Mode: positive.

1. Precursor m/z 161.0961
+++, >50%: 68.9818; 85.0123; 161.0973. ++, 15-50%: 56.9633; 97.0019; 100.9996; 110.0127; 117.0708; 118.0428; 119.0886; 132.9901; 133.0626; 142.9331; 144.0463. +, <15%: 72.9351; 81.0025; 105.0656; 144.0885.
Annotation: Ion formula probably C11H13O+. A better scan would help confirm this. Some main peaks are unassigned, so the spectrum may be mixed. RT = 606 s

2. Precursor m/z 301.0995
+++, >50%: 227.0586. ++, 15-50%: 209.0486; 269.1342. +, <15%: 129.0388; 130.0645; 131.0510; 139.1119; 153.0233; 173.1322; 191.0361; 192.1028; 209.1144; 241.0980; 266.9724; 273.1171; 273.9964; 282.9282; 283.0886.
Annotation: Precursor loses H2O to 283.0886. Tentative formulas, best first: C16H14FN2O3+ (54% of fragment height). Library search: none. RT = 603 s

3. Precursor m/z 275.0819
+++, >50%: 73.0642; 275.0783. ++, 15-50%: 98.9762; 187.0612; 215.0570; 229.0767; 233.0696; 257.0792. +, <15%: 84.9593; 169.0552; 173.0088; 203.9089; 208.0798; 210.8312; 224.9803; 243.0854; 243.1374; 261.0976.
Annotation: Precursor loses C2H2O to 233.0696, CH2O2 to 229.0767. No formula scored well. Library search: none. RT = 599 s

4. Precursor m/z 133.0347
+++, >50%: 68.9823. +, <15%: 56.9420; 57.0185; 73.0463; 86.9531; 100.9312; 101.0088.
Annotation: Reads as magnesium adduct ion (MgC3H9O4+). RT = 612 s

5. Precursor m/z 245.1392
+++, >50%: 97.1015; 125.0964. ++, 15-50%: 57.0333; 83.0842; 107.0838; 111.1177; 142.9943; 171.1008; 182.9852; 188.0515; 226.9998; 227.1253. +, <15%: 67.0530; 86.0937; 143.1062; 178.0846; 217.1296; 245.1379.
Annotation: Ion formula probably C12H21O5+. RT = 602 s.
Ranked candidates for C12H20O5 [M+H]+: [(4S,5R)-2-acetyloxy-4,5,6-trimethyloxan-3-yl] acetate, CC(=O)OC1OC(C)C(C)C(C)C1OC(C)=O (0.04); CC(=O)OCC(C)C1OCC(OC(C)=O)C1C (0.04); other (0.92)
Peak formulas, by exact mass: 57.0333: C3H5O+; 97.1015: C7H13+; 111.1177: C8H15+; 125.0964: C8H13O+; 143.1062: C8H15O2+; 171.1008: C9H15O3+; 245.1379: C12H21O5+ precursor

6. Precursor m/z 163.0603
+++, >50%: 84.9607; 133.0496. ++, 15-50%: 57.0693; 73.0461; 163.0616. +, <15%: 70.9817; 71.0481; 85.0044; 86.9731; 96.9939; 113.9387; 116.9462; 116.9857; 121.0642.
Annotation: Ion formula probably C6H11O5+. RT = 606 s

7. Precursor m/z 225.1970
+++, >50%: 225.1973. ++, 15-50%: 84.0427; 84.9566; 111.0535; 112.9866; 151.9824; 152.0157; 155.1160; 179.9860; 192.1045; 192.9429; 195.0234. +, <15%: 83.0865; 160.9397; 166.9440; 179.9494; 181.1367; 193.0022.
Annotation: Ion formula probably C13H25N2O+. A better scan would help confirm this. Some main peaks are unassigned, so the spectrum may be mixed. RT = 612 s

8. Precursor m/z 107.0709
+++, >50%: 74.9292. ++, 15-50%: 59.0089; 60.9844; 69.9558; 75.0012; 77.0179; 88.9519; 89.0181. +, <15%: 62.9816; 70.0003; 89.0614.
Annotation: Ion formula probably C4H11O3+. Some main peaks are unassigned, so the spectrum may be mixed. RT = 593 s

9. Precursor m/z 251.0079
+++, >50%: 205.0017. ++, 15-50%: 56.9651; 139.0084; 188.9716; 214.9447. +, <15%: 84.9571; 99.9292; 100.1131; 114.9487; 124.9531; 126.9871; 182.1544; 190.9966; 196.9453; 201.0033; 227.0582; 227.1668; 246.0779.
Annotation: Likely inorganic or metal-containing ion. A better scan would help confirm this. RT = 609 s

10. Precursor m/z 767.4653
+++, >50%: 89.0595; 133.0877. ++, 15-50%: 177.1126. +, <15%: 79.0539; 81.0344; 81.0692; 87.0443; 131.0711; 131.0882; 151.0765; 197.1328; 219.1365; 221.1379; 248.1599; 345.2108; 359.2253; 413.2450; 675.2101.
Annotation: Likely HO-PEG17-OH, OCCOCCOCCOCCOCCOCCOCCOCCOCCOCCOCCOCCOCCOCCOCCOCCOCCO or a close isomer (C34H70O18, [M+H]+). RT = 617 s.
Ranked candidates for C34H70O18 [M+H]+: HO-PEG17-OH, OCCOCCOCCOCCOCCOCCOCCOCCOCCOCCOCCOCCOCCOCCOCCOCCOCCO (0.37); other (0.63)
Peak formulas, by exact mass: 79.0539: C6H7+; 81.0344: C5H5O+; 81.0692: C6H9+; 87.0443: C4H7O2+; 89.0595: C4H9O2+; 131.0711: C6H11O3+; 151.0765: C9H11O2+; 177.1126: C8H17O4+; 197.1328: C15H17+; 221.1379: C10H21O5+

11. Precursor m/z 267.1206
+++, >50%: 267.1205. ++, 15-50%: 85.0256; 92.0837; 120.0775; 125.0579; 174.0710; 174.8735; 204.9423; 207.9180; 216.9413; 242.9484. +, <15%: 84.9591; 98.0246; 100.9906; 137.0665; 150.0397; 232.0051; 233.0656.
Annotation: Ion formula probably C12H20NaO5+. This ion alone may not settle the call. Some main peaks are unassigned, so the spectrum may be mixed. RT = 603 s

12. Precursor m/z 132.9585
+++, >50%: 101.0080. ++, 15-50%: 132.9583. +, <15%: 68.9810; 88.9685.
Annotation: Likely inorganic or metal-containing ion. A better scan would help confirm this. RT = 616 s

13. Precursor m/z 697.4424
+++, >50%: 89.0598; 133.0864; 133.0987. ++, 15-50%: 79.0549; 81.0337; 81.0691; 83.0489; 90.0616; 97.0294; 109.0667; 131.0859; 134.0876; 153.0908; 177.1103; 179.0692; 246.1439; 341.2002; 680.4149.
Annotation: Precursor loses NH3 to 680.4149. No formula scored well. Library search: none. RT = 596 s

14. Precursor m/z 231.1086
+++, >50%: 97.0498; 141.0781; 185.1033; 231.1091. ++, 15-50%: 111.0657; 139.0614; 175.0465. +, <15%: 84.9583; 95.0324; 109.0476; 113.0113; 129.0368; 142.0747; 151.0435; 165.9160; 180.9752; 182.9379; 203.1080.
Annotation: Precursor loses CH2O2 to 185.1033, C4H8 to 175.0465. No formula scored well. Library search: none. RT = 593 s

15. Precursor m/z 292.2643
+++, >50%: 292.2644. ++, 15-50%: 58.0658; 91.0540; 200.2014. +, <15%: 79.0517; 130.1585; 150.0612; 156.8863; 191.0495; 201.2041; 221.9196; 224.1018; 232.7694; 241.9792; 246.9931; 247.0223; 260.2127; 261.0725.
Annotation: Ion C19H34NO+, likely [M+H]+ of C19H33NO; structure open. RT = 615 s.
Peak formulas, by exact mass: 58.0658: C3H8N+; 91.0540: C7H7+; 130.1585: C8H20N+; 200.2014: C12H26NO+; 260.2127: C18H28O+•; 292.2644: C19H34NO+ precursor

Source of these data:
Species: Mus musculus
Acquired on: 6545 Q-TOF LC/MS
Run details: treatment: LPS ARDS plus IL10 engineered EVs; material: bronchoalveolar lavage fluid; latitude and longitude as deposited: 40.00 N, 83.02 W; extract: chloroform-methanol-water (1:3:1); health: ARDS model
Dataset: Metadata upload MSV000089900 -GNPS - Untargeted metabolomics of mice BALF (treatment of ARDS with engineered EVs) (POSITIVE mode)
Tags: BALF, Mouse, ARDS, Extracellular vesicles
